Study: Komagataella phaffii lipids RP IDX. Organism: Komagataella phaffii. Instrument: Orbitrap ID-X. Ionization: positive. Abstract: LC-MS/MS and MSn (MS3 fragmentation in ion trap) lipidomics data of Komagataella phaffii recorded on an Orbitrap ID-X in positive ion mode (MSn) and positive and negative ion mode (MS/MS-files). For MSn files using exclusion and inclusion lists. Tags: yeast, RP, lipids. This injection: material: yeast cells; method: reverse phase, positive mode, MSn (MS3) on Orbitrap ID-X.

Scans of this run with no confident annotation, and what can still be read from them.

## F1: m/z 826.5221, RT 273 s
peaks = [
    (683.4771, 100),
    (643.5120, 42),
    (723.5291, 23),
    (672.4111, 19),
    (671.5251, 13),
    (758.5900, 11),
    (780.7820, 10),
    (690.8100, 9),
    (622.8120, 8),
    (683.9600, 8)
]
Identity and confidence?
Tentative composition C44H77NO11P+. A better scan would help confirm this.

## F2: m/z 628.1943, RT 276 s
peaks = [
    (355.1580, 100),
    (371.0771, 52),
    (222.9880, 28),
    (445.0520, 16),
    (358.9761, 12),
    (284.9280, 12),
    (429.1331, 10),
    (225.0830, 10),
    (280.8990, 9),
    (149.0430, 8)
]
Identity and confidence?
Reads as siloxane background ion. A better scan would help confirm this.

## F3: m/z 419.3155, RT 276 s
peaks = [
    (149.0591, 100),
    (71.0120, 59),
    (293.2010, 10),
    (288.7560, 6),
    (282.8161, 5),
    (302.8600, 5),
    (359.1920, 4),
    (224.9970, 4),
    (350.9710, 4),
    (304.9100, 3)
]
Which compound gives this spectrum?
Tentative composition C26H43O4+.

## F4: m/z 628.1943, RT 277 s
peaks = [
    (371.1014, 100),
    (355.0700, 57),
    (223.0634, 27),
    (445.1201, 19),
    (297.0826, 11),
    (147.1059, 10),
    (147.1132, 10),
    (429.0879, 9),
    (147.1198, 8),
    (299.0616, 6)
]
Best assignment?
Reads as siloxane background ion.

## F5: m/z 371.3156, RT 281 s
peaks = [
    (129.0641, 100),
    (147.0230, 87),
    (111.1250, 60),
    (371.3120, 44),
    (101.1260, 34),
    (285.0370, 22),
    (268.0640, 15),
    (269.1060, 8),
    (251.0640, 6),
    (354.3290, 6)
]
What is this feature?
Tentative composition C22H43O4+. This ion alone may not settle the call. Some main peaks are unassigned, so the spectrum may be mixed.

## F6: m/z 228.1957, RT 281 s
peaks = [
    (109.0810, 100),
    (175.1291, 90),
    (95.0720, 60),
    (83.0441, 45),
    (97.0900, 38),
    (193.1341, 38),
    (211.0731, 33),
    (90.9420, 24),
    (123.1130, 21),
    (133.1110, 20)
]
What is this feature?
Tentative composition C13H26NO2+. Some main peaks are unassigned, so the spectrum may be mixed.

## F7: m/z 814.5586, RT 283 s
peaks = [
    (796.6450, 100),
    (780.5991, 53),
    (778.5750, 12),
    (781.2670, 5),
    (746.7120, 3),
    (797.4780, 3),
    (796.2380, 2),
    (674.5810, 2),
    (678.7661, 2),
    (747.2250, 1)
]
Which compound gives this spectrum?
Tentative composition C44H81NO10P+. Some main peaks are unassigned, so the spectrum may be mixed.

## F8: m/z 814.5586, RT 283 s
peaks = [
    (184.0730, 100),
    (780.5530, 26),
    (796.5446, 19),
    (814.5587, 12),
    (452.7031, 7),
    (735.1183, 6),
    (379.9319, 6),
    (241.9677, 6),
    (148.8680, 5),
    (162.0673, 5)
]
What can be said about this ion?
Tentative composition C44H81NO10P+. Likely class: Glycerophospholipids.

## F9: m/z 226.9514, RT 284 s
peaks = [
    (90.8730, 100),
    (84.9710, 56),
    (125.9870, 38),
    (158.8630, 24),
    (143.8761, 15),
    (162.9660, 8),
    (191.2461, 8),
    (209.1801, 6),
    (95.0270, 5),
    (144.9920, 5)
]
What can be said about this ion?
Reads as inorganic or metal-containing ion.

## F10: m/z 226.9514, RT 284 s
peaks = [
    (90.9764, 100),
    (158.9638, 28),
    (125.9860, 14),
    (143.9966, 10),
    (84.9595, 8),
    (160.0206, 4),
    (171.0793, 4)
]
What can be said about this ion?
Reads as inorganic or metal-containing ion.

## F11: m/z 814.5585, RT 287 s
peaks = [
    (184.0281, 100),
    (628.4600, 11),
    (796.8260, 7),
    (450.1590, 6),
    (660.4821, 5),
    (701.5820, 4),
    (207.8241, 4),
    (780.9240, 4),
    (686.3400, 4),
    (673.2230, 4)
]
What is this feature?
Tentative composition C44H81NO10P+. Likely class: Glycerophospholipids. A better scan would help confirm this.

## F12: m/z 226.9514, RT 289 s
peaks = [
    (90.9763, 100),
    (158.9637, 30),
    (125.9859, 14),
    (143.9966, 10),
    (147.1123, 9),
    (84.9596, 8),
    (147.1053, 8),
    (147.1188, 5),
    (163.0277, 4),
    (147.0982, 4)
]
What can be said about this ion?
Reads as inorganic or metal-containing ion.

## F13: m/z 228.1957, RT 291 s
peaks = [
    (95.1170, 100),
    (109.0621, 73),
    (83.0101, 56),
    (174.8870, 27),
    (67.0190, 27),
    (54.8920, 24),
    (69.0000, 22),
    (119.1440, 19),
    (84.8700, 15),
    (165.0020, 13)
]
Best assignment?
Tentative composition C13H26NO2+. Some main peaks are unassigned, so the spectrum may be mixed.

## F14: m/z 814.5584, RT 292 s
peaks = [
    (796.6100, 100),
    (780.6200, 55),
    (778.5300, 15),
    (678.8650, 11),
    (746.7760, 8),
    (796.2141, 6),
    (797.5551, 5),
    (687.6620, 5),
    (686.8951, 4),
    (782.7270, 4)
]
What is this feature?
Tentative composition C44H81NO10P+. A better scan would help confirm this. Some main peaks are unassigned, so the spectrum may be mixed.

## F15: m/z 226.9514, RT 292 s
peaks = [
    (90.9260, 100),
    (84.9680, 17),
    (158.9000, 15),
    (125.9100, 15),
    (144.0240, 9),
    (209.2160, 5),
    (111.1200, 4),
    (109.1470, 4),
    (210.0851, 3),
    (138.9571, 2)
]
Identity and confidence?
Reads as inorganic or metal-containing ion.

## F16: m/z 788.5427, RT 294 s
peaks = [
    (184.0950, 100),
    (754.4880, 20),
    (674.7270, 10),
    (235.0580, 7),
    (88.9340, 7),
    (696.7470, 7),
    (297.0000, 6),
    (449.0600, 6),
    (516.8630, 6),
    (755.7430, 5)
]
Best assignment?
Tentative composition C42H79NO10P+. A better scan would help confirm this.

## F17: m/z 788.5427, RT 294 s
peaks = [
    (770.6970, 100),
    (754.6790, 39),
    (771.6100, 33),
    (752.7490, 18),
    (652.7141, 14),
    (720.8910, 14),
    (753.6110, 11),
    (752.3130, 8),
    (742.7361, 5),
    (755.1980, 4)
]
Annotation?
Tentative composition C42H79NO10P+. A better scan would help confirm this. Some main peaks are unassigned, so the spectrum may be mixed.

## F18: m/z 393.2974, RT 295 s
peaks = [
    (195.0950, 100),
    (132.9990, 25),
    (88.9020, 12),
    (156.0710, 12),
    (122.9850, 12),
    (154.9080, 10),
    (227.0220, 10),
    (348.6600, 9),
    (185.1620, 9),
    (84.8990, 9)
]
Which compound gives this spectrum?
Tentative composition C22H42NaO4+. This ion alone may not settle the call. Some main peaks are unassigned, so the spectrum may be mixed.

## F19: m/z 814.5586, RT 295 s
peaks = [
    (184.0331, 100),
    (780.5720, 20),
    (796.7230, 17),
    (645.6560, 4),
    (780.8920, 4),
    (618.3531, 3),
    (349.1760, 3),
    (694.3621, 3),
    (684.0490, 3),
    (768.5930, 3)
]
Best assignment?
Tentative composition C44H81NO10P+. A better scan would help confirm this.

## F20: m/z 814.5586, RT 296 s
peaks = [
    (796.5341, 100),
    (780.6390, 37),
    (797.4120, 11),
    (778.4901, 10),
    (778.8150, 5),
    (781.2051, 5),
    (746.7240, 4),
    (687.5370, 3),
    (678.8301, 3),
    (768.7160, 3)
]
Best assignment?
Tentative composition C44H81NO10P+. A better scan would help confirm this. Some main peaks are unassigned, so the spectrum may be mixed.

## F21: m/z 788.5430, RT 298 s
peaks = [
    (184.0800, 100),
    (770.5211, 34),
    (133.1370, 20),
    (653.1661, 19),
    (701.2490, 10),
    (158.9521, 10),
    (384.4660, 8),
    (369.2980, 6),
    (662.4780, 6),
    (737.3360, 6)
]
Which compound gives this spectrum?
Tentative composition C42H79NO10P+. A better scan would help confirm this.

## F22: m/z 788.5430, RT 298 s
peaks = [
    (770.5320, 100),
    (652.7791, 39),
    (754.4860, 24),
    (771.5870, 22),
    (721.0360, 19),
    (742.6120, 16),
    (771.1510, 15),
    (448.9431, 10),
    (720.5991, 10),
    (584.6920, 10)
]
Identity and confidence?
Mass differences fit H2O to 770.5320. Tentative composition C42H79NO10P+. Some main peaks are unassigned, so the spectrum may be mixed.

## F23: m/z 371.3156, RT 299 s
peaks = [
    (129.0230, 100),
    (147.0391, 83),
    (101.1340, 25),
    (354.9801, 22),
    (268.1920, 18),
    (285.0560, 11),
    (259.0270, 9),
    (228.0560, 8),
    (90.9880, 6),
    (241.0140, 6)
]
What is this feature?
Tentative composition C22H43O4+. This ion alone may not settle the call. Some main peaks are unassigned, so the spectrum may be mixed.

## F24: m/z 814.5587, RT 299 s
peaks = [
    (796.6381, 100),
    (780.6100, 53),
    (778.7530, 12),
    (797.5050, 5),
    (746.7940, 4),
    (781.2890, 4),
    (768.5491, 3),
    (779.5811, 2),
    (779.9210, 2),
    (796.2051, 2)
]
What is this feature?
Tentative composition C44H81NO10P+. A better scan would help confirm this. Some main peaks are unassigned, so the spectrum may be mixed.

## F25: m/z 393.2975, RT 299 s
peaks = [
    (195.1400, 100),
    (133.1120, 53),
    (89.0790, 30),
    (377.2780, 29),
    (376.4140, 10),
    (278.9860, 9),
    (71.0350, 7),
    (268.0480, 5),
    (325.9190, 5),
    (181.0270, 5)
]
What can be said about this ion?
Tentative composition C22H42NaO4+. This ion alone may not settle the call. Some main peaks are unassigned, so the spectrum may be mixed.

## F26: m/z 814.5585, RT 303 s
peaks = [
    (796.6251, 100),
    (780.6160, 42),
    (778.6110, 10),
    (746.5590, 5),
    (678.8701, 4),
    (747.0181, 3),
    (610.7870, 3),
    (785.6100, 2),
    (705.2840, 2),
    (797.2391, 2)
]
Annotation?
Tentative composition C44H81NO10P+. A better scan would help confirm this. Some main peaks are unassigned, so the spectrum may be mixed.

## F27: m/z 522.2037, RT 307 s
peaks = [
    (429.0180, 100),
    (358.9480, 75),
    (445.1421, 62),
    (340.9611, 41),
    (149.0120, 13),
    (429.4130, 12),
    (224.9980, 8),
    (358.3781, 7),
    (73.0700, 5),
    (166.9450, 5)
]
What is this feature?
Reads as siloxane background ion. A better scan would help confirm this.

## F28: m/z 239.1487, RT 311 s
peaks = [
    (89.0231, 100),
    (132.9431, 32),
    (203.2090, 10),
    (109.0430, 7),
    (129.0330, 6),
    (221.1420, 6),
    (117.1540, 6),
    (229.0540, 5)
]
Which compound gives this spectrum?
Tentative composition C10H23O6+.

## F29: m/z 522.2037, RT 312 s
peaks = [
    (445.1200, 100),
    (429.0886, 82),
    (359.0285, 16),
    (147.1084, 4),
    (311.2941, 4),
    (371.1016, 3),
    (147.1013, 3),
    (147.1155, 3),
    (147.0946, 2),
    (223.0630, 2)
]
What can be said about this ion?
Reads as siloxane background ion.

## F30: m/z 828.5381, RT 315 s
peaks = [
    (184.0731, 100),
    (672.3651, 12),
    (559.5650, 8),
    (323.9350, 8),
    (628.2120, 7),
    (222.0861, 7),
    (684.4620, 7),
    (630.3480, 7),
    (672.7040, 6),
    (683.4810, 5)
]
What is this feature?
Tentative composition C44H79NO11P+. Likely class: Glycerophospholipids.
Structure candidates for C44H78NO11P [M+H]+, most likely first: CCCCCC=CCC1C(=CC2OC2CCCC(=O)OC(COC(=O)CCCCCCCCCCCCCCC)COP(=O)([O-])OCC[N+](C)(C)C)C(=O)CC1O, p=0.20; not listed, p=0.80

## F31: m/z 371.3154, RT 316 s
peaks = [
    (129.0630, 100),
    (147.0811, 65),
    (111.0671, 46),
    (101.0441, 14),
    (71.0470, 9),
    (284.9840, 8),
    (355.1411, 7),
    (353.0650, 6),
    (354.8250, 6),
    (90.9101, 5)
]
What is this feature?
The ion is C22H43O4+. A better scan would help confirm this. Some main peaks are unassigned, so the spectrum may be mixed.

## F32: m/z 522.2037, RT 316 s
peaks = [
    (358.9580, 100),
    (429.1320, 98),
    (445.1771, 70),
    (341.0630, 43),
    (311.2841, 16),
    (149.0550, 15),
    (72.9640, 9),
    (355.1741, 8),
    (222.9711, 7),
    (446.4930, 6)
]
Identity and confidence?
Reads as siloxane background ion. A better scan would help confirm this.

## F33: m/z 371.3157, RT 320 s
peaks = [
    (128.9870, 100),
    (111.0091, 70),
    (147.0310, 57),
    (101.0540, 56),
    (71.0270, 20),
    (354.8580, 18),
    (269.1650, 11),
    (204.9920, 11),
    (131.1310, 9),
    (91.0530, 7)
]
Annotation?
The ion is C22H43O4+. A better scan would help confirm this. Some main peaks are unassigned, so the spectrum may be mixed.

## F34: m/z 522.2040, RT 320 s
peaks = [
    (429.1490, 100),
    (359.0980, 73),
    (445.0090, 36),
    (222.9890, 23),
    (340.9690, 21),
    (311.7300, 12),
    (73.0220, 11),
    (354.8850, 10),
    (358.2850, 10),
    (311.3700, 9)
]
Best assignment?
Reads as siloxane background ion. A better scan would help confirm this.
